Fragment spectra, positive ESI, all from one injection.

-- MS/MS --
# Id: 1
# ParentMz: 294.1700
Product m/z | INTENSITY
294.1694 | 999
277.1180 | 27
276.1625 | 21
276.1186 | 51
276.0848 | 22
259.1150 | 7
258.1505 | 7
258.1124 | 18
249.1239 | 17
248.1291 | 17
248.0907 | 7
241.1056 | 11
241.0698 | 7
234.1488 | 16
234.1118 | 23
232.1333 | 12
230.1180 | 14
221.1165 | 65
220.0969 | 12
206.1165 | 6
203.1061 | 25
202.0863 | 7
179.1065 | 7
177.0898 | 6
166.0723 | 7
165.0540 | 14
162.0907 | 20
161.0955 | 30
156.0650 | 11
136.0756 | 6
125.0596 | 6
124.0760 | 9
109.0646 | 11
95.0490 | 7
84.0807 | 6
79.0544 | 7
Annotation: Ion formula probably C16H24NO4+. Estimated probability 0.89. tR 91 s.
Annotated peaks: 79.0544 = C6H7+ | 84.0807 = C5H10N+ | 95.0490 = C6H7O+ | 109.0646 = C7H9O+ | 124.0760 = C7H10NO+ | 125.0596 = C7H9O2+ | 136.0756 = C8H10NO+ | 156.0650 = C7H10NO3+ | 161.0955 = C11H13O+ | 162.0907 = C10H12NO+ | 165.0540 = C9H9O3+ | 177.0898 = C11H13O2+ | 179.1065 = C11H15O2+ | 203.1061 = C13H15O2+ | 206.1165 = C12H16NO2+ | 220.0969 = C12H14NO3+ | 221.1165 = C13H17O3+ | 230.1180 = C14H16NO2+ | 232.1333 = C14H18NO2+ | 234.1118 = C13H16NO3+ | 234.1488 = C14H20NO2+ | 294.1694 = C16H24NO4+ (precursor)

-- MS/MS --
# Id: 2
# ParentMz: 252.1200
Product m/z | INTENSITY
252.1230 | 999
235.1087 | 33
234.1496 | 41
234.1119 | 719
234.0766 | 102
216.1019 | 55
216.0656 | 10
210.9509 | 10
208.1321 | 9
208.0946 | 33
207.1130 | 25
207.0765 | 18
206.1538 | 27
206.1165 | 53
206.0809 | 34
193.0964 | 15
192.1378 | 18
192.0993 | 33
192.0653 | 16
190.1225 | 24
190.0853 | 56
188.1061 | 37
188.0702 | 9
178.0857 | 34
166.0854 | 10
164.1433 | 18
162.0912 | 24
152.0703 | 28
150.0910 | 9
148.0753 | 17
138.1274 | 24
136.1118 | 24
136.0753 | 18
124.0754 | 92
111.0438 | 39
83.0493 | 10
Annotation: Ion formula probably C13H18NO4+. Estimated probability 0.80. tR 89 s.
Annotated peaks: 111.0438 = C6H7O2+ | 124.0754 = C7H10NO+ | 178.0857 = C10H12NO2+ | 188.1061 = C12H14NO+ | 190.0853 = C11H12NO2+ | 206.0809 = C11H12NO3+ | 206.1165 = C12H16NO2+ | 216.1019 = C13H14NO2+ | 234.1119 = C13H16NO3+ | 252.1230 = C13H18NO4+ (precursor)

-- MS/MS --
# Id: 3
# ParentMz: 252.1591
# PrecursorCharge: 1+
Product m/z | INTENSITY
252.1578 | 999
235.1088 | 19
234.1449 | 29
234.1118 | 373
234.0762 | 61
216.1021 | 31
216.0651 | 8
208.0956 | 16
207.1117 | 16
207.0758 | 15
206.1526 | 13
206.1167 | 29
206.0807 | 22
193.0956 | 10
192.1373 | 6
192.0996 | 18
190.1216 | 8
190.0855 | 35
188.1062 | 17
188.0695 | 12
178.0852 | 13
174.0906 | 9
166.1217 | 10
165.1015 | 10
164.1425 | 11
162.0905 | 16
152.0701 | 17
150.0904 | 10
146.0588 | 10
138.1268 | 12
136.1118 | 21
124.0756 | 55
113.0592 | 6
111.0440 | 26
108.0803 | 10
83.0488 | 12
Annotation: Ion formula probably C14H22NO3+. tR 89 s.

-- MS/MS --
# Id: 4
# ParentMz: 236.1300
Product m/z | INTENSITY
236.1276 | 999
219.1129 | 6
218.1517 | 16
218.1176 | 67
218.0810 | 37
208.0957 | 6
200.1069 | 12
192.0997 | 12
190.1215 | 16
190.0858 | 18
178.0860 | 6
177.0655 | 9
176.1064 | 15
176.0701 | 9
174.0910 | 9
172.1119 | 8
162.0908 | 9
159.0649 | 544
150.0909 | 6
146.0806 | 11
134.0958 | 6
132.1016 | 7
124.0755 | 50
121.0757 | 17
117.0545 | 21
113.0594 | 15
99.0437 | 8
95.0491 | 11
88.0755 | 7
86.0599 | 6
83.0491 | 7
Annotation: Likely formula C13H17NO3 ([M+H]+, ion C13H18NO3+). tR 91 s.

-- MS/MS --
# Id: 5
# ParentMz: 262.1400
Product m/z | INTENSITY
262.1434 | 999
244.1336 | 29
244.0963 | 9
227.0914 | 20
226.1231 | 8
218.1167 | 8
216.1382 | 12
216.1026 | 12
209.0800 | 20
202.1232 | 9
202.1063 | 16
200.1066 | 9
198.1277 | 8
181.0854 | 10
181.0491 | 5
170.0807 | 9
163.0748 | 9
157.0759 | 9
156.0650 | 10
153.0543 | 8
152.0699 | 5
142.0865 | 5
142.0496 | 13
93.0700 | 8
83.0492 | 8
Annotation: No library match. Formula: undetermined. Small ions: 170.0807 C8H12NO3+, 156.0650 C7H10NO3+, 153.0543 C8H9O3+, 142.0865 C7H12NO2+, 142.0496 C6H8NO3+, 93.0700 C7H9+, 83.0492 C5H7O+. tR 92 s.

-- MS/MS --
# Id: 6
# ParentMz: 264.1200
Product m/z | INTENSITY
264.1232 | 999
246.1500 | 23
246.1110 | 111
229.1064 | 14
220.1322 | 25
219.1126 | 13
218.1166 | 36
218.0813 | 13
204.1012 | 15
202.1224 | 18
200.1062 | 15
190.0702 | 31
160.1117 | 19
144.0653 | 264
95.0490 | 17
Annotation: Likely formula C14H17NO4 ([M+H]+, ion C14H18NO4+). Estimated probability 0.75. tR 81 s.
Annotated peaks: 95.0490 = C6H7O+ | 144.0653 = C6H10NO3+ | 160.1117 = C11H14N+ | 200.1062 = C13H14NO+ | 202.1224 = C13H16NO+ | 204.1012 = C12H14NO2+ | 218.0813 = C12H12NO3+ | 218.1166 = C13H16NO2+ | 220.1322 = C13H18NO2+ | 264.1232 = C14H18NO4+ (precursor)
Candidates for C14H17NO4 [M+H]+, with the chance of each: 2-morpholin-4-yl-4-oxo-4-phenylbutanoic acid, O=C(CC(C(=O)O)N1CCOCC1)c1ccccc1, p=32% | other, p=68%

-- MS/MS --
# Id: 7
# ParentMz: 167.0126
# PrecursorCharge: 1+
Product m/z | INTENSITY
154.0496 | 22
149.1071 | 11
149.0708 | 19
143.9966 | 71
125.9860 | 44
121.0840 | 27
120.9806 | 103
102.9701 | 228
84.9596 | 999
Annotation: Reads as inorganic or metal-containing ion. Estimated probability 0.80. tR 91 s.

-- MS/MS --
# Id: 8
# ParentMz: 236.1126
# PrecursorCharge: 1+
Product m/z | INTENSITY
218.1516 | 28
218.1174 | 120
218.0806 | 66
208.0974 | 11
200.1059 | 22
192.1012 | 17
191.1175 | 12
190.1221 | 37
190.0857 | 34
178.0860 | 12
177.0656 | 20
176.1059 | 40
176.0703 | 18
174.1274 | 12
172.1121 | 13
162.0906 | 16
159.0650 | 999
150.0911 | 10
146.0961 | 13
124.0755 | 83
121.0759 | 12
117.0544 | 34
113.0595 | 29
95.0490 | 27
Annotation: [M+NH4]+ of C9H14O6, probably triacetin, CC(=O)OCC(COC(C)=O)OC(C)=O. Estimated probability 0.80. tR 86 s.
Annotated peaks: 159.0650 = C7H11O4+
Candidates for C9H14O6 [M+NH4]+, with the chance of each: triacetin, CC(=O)OCC(COC(C)=O)OC(C)=O, p=80% | 1,1-diacetyloxypropan-2-yl acetate, CC(=O)OC(C)C(OC(C)=O)OC(C)=O, p=4% | other, p=16%
